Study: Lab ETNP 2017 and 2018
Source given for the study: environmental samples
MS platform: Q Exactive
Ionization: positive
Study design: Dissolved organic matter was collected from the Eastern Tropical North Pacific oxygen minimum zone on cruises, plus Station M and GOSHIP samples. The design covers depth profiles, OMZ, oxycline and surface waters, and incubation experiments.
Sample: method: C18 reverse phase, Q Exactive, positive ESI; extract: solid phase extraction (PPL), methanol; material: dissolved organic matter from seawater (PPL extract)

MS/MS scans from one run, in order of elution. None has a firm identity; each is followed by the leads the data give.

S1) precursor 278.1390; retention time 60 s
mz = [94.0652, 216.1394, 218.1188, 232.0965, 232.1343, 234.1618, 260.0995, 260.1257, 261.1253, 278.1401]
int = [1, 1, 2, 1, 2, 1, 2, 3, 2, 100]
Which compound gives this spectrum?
Ion formula probably C15H20NO4+. This scan alone may not settle the call.

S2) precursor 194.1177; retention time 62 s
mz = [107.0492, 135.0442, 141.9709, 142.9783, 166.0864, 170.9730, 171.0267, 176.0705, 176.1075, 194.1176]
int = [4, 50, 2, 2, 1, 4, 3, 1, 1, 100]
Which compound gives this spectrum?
Ion formula C11H16NO2+; adduct and structure open. This scan alone may not settle the call.
Peak assignments: 194.1176 = C11H16NO2+ (precursor); 135.0442 = C8H7O2+; 107.0492 = C7H7O+

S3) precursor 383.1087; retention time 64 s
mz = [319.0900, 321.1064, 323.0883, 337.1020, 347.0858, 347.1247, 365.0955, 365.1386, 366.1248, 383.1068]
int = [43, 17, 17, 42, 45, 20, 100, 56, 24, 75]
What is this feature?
Ion formula probably C16H19N2O9+.
